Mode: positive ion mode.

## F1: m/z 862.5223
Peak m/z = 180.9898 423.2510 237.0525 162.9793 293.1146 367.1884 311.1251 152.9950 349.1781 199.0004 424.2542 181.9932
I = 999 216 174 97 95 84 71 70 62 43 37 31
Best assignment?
Ion formula probably C40H82NO14P2+. Another ion of the same compound would help confirm this. Retention 4.7 min.
Peaks:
  152.9950: C3H6O5P+
  162.9793: C4H4O5P+
  180.9898: C4H6O6P+
  199.0004: C4H8O7P+
  237.0525: C8H14O6P+
  293.1146: C12H22O6P+
  311.1251: C12H24O7P+
  367.1884: C16H32O7P+

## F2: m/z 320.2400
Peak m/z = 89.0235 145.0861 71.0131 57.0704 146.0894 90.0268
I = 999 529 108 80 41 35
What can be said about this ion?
Fragments with one fitting formula: 89.0235 C3H5O3+, 71.0131 C3H3O2+, 57.0704 C4H9+. Retention 4.7 min.

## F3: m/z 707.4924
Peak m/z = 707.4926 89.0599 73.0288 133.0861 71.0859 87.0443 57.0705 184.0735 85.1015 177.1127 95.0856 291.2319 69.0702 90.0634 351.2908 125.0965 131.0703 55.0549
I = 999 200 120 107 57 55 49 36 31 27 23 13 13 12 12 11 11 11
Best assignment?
Ion formula probably C35H72NaO12+. Another ion of the same compound would help confirm this. Retention 4.7 min.
Peaks:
  55.0549: C4H7+
  57.0705: C4H9+
  69.0702: C5H9+
  71.0859: C5H11+
  73.0288: C3H5O2+
  85.1015: C6H13+
  87.0443: C4H7O2+
  89.0599: C4H9O2+
  95.0856: C7H11+
  125.0965: C8H13O+
  131.0703: C6H11O3+
  133.0861: C6H13O3+
  177.1127: C8H17O4+
  184.0735: C9H12O4+•
  291.2319: C19H31O2+
  351.2908: C22H39O3+
  707.4926: precursor

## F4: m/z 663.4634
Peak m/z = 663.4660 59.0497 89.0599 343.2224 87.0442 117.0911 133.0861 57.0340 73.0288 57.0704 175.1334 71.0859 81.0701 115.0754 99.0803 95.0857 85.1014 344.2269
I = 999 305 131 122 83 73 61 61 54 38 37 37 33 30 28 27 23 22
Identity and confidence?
Ion formula probably C33H68NaO11+. Another ion of the same compound would help confirm this. Retention 4.7 min.
Peaks:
  57.0340: C3H5O+
  57.0704: C4H9+
  59.0497: C3H7O+
  71.0859: C5H11+
  73.0288: C3H5O2+
  81.0701: C6H9+
  85.1014: C6H13+
  87.0442: C4H7O2+
  89.0599: C4H9O2+
  95.0857: C7H11+
  99.0803: C6H11O+
  115.0754: C6H11O2+
  117.0911: C6H13O2+
  133.0861: C6H13O3+
  175.1334: C9H19O3+
  663.4660: precursor

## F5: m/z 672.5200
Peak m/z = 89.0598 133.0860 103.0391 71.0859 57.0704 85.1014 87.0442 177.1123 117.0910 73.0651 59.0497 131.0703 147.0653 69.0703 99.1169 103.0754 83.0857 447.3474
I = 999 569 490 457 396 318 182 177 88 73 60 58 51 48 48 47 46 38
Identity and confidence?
Fragments with one fitting formula: 103.0391 C4H7O3+, 89.0598 C4H9O2+, 87.0442 C4H7O2+, 85.1014 C6H13+, 73.0651 C4H9O+, 71.0859 C5H11+, 59.0497 C3H7O+, 57.0704 C4H9+. Retention 4.7 min.

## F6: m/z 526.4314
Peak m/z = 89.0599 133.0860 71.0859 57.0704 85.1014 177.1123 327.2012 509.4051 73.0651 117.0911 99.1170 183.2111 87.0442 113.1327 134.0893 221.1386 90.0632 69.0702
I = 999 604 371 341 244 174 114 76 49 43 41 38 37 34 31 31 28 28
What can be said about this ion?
Tentatively CCCCCCCCCCCCCOCCOCCOCCOCCOCCOCCOCCO or a related isomer (C27H56O8, [M+NH4]+). Likely class: Organooxygen compounds. Retention 4.7 min.
Peaks:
  57.0704: C4H9+
  71.0859: C5H11+
  73.0651: C4H9O+
  85.1014: C6H13+
  99.1170: C7H15+
  117.0911: C6H13O2+
  327.2012: C14H31O8+ loss of C13H29N
  509.4051: C27H57O8+ loss of NH3
Possible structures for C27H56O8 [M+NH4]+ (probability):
  CCCCCCCCCCCCCOCCOCCOCCOCCOCCOCCOCCO, p=0.69
  CC(C)CCCCCCCCCCOCCOCCOCCOCCOCCOCCOCCO, p=0.04
  something else, p=0.27

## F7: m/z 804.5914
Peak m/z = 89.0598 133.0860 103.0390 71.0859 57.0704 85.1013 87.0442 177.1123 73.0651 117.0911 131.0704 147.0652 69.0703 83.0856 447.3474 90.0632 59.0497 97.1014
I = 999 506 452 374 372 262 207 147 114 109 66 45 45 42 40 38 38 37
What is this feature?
Ion formula probably C47H83NO7P+. This spectrum alone may not be enough to confirm it. Retention 4.8 min.
Peaks:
  57.0704: C4H9+
  69.0703: C5H9+
  71.0859: C5H11+
  73.0651: C4H9O+
  83.0856: C6H11+
  85.1013: C6H13+
  87.0442: C4H7O2+
  103.0390: C4H7O3+
  117.0911: C6H13O2+
  131.0704: C6H11O3+
  147.0652: C6H11O4+
  447.3474: C28H47O4+

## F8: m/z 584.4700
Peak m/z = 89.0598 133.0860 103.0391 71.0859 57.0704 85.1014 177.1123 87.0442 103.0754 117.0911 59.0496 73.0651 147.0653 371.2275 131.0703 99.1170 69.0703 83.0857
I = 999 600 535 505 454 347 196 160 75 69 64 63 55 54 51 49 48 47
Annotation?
Tentatively CCCCCCCCCCCCCCOCCOCCOCCOCCOCCOCCOCCOCCO or a related isomer (C30H62O9, [M+NH4]+). Likely class: Organooxygen compounds. Retention 4.8 min.
Peaks:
  57.0704: C4H9+
  59.0496: C3H7O+
  69.0703: C5H9+
  71.0859: C5H11+
  73.0651: C4H9O+
  83.0857: C6H11+
  85.1014: C6H13+
  87.0442: C4H7O2+
  89.0598: C4H9O2+
  99.1170: C7H15+
  103.0391: C4H7O3+
  103.0754: C5H11O2+
  117.0911: C6H13O2+
  131.0703: C6H11O3+
  133.0860: C6H13O3+
  147.0653: C6H11O4+
  177.1123: C8H17O4+
  371.2275: C16H35O9+
Possible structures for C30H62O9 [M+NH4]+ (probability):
  CCCCCCCCCCCCCCOCCOCCOCCOCCOCCOCCOCCOCCO, p=0.58
  something else, p=0.42

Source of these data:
Source: Homo sapiens
MS platform: Q Exactive
Material: feces
Method: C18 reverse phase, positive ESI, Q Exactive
Extract: ethanol-water (9:1)
Time: day 7
Tags: SEED, untargeted metabolomics, fecal
